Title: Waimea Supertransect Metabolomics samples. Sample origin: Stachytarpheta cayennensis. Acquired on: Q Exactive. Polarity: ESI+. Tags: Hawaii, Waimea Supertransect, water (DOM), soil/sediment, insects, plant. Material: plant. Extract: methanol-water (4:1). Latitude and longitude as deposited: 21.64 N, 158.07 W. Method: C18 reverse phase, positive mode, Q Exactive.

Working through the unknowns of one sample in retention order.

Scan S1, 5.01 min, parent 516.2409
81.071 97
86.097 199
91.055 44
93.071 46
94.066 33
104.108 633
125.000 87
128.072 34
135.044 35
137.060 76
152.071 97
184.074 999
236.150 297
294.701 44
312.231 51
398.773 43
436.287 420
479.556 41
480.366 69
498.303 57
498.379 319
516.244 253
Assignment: Neutral losses: SO3 to 436.287. Fragments with one fitting formula: 152.071 C8H10NO2+, 104.108 C5H14NO+, 86.097 C5H12N+, 81.071 C6H9+. Formula candidates: C28H38NO6S+ 0.37.

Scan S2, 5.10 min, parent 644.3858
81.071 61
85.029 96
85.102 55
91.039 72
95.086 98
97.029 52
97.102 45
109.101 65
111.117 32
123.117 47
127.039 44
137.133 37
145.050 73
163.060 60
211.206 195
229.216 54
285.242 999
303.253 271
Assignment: Main product ions: 303.253 C17H35O4+, 285.242 C17H33O3+, 211.206 C14H27O+. Tentative composition C29H58NO14+.

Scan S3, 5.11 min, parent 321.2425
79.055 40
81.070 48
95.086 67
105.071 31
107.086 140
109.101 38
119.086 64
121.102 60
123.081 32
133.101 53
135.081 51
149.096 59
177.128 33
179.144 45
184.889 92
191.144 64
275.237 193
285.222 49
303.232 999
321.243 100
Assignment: Neutral losses: H2O to 303.232, CH2O2 to 275.237. Main product ions: 303.232 C20H31O2+, 275.237 C19H31O+. Tentatively 12,15-Epoxy-13,14-dimethyloctadeca-12,14,16-trienoic acid, CC=Cc1oc(CCCCCCCCCCC(=O)O)c(C)c1C or a related isomer (C20H32O3, [M+H]+). (p = 0.55).
Candidates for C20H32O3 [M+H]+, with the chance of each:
- 12,15-Epoxy-13,14-dimethyloctadeca-12,14,16-trienoic acid, CC=Cc1oc(CCCCCCCCCCC(=O)O)c(C)c1C: 55%
- 6-Oxocativic acid, CC1=CC(=O)C2C(C)(C)CCCC2(C)C1CCC(C)CC(=O)O: 6%
- other: 39%

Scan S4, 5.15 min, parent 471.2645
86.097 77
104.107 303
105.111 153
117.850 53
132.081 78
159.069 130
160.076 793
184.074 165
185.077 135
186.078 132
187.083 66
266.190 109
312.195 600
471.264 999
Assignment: Fragments with one fitting formula: 132.081 C9H10N+, 104.107 C5H14NO+, 86.097 C5H12N+.

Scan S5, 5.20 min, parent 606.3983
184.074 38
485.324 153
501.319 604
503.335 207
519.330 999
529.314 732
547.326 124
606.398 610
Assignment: Neutral losses: C3H9N to 547.326. Formula candidates: C32H57NNaO8+ 0.21.

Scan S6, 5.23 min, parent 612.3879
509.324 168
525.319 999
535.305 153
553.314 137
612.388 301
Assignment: Tentative composition C34H55NNaO7+.

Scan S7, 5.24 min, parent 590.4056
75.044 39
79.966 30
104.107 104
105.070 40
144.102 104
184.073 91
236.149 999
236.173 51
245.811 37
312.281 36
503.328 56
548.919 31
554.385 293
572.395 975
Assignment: Neutral losses: H2O to 572.395, 2 H2O to 554.385. Assigned ions: 572.395 C34H54NO6+, 554.385 C34H52NO5+, 236.149 C10H22NO5+, 144.102 C7H14NO2+, 104.107 C5H14NO+. Likely formula C34H55NO7 ([M+H]+, ion C34H56NO7+). (p = 0.77)

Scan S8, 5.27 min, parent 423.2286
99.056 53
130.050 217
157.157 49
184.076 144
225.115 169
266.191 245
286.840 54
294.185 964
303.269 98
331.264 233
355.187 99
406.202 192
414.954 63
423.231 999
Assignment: Peaks explained: 294.185 C20H24NO+, 266.191 C19H24N+. Tentative composition C25H31N2O4+. (p = 0.63)

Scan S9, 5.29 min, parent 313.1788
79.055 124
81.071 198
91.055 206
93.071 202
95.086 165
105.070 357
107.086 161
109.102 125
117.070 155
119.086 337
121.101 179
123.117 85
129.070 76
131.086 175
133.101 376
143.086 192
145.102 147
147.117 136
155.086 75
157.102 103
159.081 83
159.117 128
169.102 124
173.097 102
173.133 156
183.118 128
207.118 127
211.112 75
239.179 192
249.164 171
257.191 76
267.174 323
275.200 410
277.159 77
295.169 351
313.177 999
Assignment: Neutral losses: H2O to 295.169, CH2O2 to 267.174, CH2O2 + H2O to 249.164, C2H2O3 to 239.179. Fragments with one fitting formula: 133.101 C10H13+, 119.086 C9H11+, 105.070 C8H9+, 93.071 C7H9+, 91.055 C7H7+.

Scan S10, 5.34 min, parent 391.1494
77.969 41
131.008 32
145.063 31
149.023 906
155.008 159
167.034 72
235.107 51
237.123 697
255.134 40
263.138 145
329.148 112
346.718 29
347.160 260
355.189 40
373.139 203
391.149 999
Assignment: Neutral losses: H2O to 373.139, CO2 to 347.160.

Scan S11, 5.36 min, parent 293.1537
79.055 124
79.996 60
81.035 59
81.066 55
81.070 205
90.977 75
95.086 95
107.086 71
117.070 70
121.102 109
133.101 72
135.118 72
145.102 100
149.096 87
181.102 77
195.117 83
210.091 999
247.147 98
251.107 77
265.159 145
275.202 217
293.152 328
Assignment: Neutral losses: CO to 265.159. The ion is C20H21O2+. A better scan would help confirm this.

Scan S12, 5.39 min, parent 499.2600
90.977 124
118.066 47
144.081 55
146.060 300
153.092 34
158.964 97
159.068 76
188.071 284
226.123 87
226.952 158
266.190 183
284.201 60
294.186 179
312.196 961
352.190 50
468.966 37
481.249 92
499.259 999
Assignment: Formula candidates: C31H35N2O4+ 0.76. The first would be C31H34N2O4 as [M+H]+. Under C31H35N2O4+: fragments: 312.196 C20H26NO2+, 146.060 C9H8NO+.

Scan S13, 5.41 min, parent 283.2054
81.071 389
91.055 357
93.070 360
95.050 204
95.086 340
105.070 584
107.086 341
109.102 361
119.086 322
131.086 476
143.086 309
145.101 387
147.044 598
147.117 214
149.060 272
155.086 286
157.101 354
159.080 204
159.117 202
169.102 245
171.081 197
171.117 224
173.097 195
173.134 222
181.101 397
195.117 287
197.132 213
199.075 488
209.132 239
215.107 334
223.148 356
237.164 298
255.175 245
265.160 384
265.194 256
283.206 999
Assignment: Neutral losses: C2H4 to 255.175, C2H6O to 237.164. Fragments: 181.101 C14H13+, 131.086 C10H11+, 105.070 C8H9+, 81.071 C6H9+. The ion is C20H27O+. (p = 0.99)

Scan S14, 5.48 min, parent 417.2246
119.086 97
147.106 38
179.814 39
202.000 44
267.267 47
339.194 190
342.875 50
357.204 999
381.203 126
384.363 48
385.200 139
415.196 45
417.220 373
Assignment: Neutral losses: CH4O to 385.200, 2 H2O to 381.203, C2H4O2 to 357.204. Fragments with one fitting formula: 119.086 C9H11+. Formula candidates: C22H34NaO6+ 0.13.

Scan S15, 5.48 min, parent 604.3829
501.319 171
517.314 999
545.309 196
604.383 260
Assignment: Tentative composition C32H55NNaO8+. This ion alone may not settle the call. (p = 0.90)

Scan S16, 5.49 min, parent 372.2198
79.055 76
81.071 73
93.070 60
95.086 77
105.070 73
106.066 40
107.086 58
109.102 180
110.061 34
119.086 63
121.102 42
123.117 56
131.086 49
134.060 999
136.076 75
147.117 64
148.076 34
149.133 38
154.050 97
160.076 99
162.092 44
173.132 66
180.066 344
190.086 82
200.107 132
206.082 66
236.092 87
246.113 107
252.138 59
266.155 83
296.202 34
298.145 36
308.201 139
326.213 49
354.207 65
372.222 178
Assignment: Formula candidates: C19H34NO4S+ 0.61. The first would be C19H33NO4S as [M+H]+. Under C19H34NO4S+: main product ions: 180.066 C9H10NO3+, 134.060 C8H8NO+, 109.102 C8H13+.
